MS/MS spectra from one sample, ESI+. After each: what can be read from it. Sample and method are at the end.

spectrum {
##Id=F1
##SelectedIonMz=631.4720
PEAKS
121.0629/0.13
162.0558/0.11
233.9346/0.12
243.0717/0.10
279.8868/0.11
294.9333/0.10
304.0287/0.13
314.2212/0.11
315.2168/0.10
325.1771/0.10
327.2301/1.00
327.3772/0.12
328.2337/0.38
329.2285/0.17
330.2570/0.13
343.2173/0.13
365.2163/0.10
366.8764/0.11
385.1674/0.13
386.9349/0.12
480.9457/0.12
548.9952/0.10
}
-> Tentative composition C40H64NaO4+. This scan alone may not settle the call. tR 10.6 min.
Peak formulas, by exact mass: 329.2285 C25H29+

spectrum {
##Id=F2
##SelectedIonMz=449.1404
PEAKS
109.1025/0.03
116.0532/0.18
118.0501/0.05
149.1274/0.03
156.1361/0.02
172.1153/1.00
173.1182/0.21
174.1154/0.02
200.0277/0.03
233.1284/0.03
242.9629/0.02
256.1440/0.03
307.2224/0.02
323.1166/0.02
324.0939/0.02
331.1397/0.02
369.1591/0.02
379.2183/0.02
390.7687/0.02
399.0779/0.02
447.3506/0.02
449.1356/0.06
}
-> Ranked ion formulas (unconfirmed): C21H25N2O7S+ 0.12. tR 11.2 min.

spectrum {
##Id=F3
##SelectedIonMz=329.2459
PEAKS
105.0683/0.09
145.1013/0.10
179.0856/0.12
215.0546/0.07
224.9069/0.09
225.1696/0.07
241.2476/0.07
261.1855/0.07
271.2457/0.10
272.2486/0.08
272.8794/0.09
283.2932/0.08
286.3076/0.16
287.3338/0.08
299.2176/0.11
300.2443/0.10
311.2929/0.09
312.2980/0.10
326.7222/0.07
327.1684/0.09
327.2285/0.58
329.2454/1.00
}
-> Ranked ion formulas (unconfirmed): C17H33N2O4+ 0.09. tR 10.8 min.

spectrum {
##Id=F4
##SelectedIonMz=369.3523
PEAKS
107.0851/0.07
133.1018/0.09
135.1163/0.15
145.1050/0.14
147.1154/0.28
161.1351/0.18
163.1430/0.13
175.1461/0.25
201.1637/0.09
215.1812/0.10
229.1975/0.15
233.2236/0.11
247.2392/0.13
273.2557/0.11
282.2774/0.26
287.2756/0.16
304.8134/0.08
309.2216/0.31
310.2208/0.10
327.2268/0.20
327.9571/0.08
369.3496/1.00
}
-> Tentative composition C27H45+. tR 11.8 min.

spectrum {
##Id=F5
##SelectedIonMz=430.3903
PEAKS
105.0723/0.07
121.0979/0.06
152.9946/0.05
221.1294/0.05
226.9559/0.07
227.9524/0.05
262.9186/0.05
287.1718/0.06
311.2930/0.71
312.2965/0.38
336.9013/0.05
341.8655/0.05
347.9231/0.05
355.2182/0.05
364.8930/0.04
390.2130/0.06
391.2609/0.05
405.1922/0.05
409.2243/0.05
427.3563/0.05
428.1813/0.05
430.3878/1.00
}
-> Tentative composition C25H52NO4+. This scan alone may not settle the call. tR 10.5 min.
Peak formulas, by exact mass: 430.3878 C25H52NO4+ (precursor); 311.2930 C20H39O2+

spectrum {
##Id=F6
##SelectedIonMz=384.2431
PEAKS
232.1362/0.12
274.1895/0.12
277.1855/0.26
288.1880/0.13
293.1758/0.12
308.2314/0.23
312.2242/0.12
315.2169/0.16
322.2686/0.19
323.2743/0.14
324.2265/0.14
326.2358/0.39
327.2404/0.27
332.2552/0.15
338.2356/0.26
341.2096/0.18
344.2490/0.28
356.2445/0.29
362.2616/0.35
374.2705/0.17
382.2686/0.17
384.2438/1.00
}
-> Precursor loses CO to 356.2445, CH2O2 to 338.2356, C3H9NO2 to 293.1758. tR 10.7 min.

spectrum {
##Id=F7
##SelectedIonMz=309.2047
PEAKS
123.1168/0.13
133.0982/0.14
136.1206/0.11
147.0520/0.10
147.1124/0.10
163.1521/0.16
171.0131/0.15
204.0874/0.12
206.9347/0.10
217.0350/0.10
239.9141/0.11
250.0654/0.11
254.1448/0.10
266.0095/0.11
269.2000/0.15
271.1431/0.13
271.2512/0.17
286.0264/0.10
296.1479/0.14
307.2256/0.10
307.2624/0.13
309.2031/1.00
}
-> Tentative composition C16H30NaO4+. This scan alone may not settle the call. tR 10.6 min.

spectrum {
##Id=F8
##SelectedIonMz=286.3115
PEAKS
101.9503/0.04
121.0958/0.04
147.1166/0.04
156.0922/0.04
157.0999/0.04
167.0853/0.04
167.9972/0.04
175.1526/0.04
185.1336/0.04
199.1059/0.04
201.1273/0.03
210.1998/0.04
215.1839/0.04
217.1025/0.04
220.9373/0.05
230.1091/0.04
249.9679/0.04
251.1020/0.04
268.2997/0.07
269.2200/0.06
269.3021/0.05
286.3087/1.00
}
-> Tentative composition C18H40NO+. tR 10.4 min.

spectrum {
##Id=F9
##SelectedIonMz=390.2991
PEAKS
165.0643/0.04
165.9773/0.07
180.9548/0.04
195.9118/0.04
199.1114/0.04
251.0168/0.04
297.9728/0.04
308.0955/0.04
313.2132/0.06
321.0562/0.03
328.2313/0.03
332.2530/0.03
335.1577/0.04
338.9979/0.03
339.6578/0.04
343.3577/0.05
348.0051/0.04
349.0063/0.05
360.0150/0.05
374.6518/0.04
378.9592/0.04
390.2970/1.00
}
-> Tentative composition C22H41NNaO3+. Another ion of the same compound would help confirm this. tR 10.6 min.

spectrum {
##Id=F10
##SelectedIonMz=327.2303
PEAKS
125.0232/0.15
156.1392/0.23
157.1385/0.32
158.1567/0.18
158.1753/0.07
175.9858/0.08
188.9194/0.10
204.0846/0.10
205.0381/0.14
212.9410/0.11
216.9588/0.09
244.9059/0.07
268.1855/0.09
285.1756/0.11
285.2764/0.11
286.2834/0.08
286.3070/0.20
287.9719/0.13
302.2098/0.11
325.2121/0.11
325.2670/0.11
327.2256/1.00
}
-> Tentative composition C20H32NaO2+. Another ion of the same compound would help confirm this. Much of the strong signal is not assigned to this ion. tR 11.1 min.

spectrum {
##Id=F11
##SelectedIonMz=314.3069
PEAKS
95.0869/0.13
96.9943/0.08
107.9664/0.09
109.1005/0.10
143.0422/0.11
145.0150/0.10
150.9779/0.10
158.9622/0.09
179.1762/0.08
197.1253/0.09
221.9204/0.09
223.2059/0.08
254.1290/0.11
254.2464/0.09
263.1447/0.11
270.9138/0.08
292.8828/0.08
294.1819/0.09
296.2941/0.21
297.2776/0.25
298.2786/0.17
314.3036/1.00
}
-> Composition C19H40NO2+; not identified further. tR 11.3 min.

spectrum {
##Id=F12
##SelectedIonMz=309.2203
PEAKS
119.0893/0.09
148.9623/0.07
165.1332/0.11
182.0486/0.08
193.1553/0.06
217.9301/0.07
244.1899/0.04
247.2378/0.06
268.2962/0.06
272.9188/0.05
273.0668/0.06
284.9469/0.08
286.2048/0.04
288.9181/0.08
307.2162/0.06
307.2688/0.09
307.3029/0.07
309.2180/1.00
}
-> Tentative composition C20H30NaO+. Another ion of the same compound would help confirm this. tR 11.7 min.

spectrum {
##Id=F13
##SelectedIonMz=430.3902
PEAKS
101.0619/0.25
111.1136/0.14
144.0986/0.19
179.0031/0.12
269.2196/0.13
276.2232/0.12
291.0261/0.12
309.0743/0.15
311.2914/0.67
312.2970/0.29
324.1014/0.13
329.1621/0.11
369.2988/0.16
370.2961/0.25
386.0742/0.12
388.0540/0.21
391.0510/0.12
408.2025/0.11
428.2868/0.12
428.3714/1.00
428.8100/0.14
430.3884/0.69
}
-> Tentative composition C25H52NO4+. This scan alone may not settle the call. Much of the strong signal is not assigned to this ion. tR 10.6 min.

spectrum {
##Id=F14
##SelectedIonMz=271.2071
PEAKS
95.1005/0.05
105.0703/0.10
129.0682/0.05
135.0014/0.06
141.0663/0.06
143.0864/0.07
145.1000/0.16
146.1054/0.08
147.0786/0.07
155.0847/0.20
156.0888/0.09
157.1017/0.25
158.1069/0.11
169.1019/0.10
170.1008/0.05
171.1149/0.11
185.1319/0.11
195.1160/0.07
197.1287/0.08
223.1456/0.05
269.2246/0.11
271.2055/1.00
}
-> Tentative composition C19H27O+. tR 11.3 min.
Peak formulas, by exact mass: 271.2055 C19H27O+ (precursor); 223.1456 C17H19+; 185.1319 C14H17+; 171.1149 C13H15+; 169.1019 C13H13+; 157.1017 C12H13+; 155.0847 C12H11+; 147.0786 C10H11O+; 145.1000 C11H13+; 143.0864 C11H11+; 129.0682 C10H9+; 105.0703 C8H9+

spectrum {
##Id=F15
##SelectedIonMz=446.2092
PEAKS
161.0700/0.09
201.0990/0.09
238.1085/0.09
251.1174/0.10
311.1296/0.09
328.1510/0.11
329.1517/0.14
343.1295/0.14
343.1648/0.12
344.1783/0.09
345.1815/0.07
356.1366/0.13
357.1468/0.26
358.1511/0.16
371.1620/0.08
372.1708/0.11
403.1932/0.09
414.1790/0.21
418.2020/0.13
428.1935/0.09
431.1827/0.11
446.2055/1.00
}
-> Precursor loses H2O to 428.1935, CH4O to 414.1790. Ranked ion formulas (unconfirmed): C26H28N3O4+ 0.24. tR 10.5 min.

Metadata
Organism: Streptococcus sobrinus
Acquired on: maXis
Preparation in this study: Biofilm ethyl acetate extraction, then acetonitrile/methanol; UHPLC Kinetex C18 with maXis qTOF, positive ESI, m/z 100-2000, data-dependent MS/MS.
Material: biofilm extract
Data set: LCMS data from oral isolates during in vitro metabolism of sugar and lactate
